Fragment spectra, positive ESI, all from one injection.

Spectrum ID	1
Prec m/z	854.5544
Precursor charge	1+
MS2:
81.071/4
86.097/50 C5H12N+
104.107/3
146.982/20 C2H5NaO4P+
671.486/100
795.479/27 C41H73NaO11P+ (loss of C3H9N)
854.552/15 C44H82NNaO11P+ (precursor)
ID: Tentatively CCCCCCC=CCCCCCCCC(=O)OCC(COP(=O)([O-])OCC[N+](C)(C)C)OC(=O)CCCCCCC1C(O)CC(O)C1C=CC(O)CCCCC or a related isomer (C44H82NO11P, [M+Na]+). Likely class: Glycerophospholipids. Retention time: 581 s.

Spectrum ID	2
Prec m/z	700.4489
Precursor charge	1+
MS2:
81.071/9 C6H9+
83.086/7 C6H11+
85.029/7 C4H5O2+
95.086/14 C7H11+
97.102/9 C7H13+
109.102/8 C8H13+
163.060/7 C6H11O5+
267.268/13 C18H35O+
341.306/100 C21H41O3+
359.316/14 C21H43O4+
ID: Ion formula probably C33H66NO14+. Retention time: 576 s.

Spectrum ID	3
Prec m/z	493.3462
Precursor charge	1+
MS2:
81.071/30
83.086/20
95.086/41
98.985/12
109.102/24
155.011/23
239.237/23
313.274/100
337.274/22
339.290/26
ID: By mass alone: 109.102 C8H13+, 95.086 C7H11+, 83.086 C6H11+, 81.071 C6H9+. Retention time: 574 s.

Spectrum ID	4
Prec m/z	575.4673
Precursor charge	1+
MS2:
81.071/100 C6H9+
93.070/21 C7H9+
95.086/100 C7H11+
107.086/20 C8H11+
109.102/40 C8H13+
121.102/18 C9H13+
123.117/23 C9H15+
135.117/20 C10H15+
137.133/16 C10H17+
279.232/52 C18H31O2+
ID: Ion formula probably C36H63O5+. Retention time: 582 s.

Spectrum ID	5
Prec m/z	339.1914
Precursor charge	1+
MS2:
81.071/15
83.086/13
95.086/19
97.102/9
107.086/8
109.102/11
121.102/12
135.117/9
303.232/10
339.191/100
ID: Candidate ion formulas, none certain: C17H27N2O5+ (score 0.38, explains 80%). By mass alone: 135.117 C10H15+, 121.102 C9H13+, 109.102 C8H13+, 107.086 C8H11+, 97.102 C7H13+, 95.086 C7H11+, 83.086 C6H11+, 81.071 C6H9+. Retention time: 575 s.

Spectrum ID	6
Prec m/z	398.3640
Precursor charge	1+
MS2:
81.071/15 C6H9+
86.097/8 C5H12N+
93.070/6 C7H9+
95.086/15 C7H11+
109.102/8 C8H13+
144.139/100 C8H18NO+
262.253/7
280.264/55 C18H34NO+
298.274/56 C18H36NO2+
398.363/80 C24H48NO3+ (precursor)
ID: Probably Cer 24:1;O2, C24H47NO3, as [M+H]+. Retention time: 573 s.

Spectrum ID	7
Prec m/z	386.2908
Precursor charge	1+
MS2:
81.071/13 C6H9+
93.070/16 C7H9+
95.086/12 C7H11+
107.086/10 C8H11+
109.102/10 C8H13+
121.102/13 C9H13+
130.050/11 C5H8NO3+
151.112/11 C10H15O+
277.216/98 C18H29O2+
295.227/100 C18H31O3+ (loss of C3H9NO2)
ID: Ion formula probably C21H40NO5+. Retention time: 583 s.

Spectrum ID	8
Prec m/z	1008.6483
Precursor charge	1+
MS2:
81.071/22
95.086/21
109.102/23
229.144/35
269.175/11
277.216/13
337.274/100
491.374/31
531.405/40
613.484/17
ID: By mass alone: 109.102 C8H13+, 95.086 C7H11+, 81.071 C6H9+. Retention time: 577 s.

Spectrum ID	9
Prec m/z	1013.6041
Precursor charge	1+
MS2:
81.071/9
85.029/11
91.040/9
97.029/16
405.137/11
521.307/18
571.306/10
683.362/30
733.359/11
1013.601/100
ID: By mass alone: 97.029 C5H5O2+, 91.040 C3H7O3+, 85.029 C4H5O2+, 81.071 C6H9+. Retention time: 577 s.

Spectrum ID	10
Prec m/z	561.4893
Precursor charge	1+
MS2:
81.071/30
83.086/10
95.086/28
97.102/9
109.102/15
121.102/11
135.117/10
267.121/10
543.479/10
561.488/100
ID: Neutral losses: H2O to 543.479. By mass alone: 135.117 C10H15+, 121.102 C9H13+, 109.102 C8H13+, 97.102 C7H13+, 95.086 C7H11+, 83.086 C6H11+, 81.071 C6H9+. Retention time: 574 s.

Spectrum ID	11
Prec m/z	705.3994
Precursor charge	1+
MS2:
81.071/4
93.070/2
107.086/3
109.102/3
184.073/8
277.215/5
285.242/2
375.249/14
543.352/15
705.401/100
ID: By mass alone: 109.102 C8H13+, 107.086 C8H11+, 93.070 C7H9+, 81.071 C6H9+. Retention time: 576 s.

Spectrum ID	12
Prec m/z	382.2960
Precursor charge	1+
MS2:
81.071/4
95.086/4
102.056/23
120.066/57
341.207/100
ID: Ion formula C22H40NO4+; adduct and structure open. Much of the strong signal is not assigned to this ion. Retention time: 584 s.

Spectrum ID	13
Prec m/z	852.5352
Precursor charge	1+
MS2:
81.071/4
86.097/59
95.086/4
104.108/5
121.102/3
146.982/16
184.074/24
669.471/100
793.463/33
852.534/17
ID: Neutral losses: C3H9N to 793.463. By mass alone: 86.097 C5H12N+. Retention time: 575 s.

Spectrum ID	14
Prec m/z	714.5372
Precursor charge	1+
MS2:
81.071/15 C6H9+
97.065/11 C6H9O+
99.081/39 C6H11O+
101.097/13 C6H13O+
115.076/44 C6H11O2+
117.091/16 C6H13O2+
157.122/100 C9H17O2+
175.133/6 C9H19O3+
215.164/7 C12H23O3+
531.367/9
ID: Ion formula probably C36H76NO12+. Retention time: 580 s.
Structure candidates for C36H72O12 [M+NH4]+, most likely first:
C=CCOCC(C)OCC(C)OCC(C)OCC(C)OCC(C)OCC(C)OCC(C)OCC(C)OCC(C)OCC(C)OCC(C)O (in silico), p=17%
none of these, p=83%

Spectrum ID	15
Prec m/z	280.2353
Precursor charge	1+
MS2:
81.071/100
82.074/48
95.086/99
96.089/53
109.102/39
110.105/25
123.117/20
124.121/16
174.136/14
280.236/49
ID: Ion formula C18H31O2+; adduct and structure open. The selected precursor is its M+1 isotope peak. Retention time: 573 s.

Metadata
Organism or sample type: Mus musculus
Mass spectrometer: Q Exactive
Study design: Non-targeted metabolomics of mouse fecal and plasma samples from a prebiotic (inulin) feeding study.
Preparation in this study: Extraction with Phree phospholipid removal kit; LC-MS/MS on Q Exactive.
Run details: treatment: inulin prebiotic; extract: Phree phospholipid removal kit
Project: Plasma and Fecal Samples
Tags: metabolomics, plasma
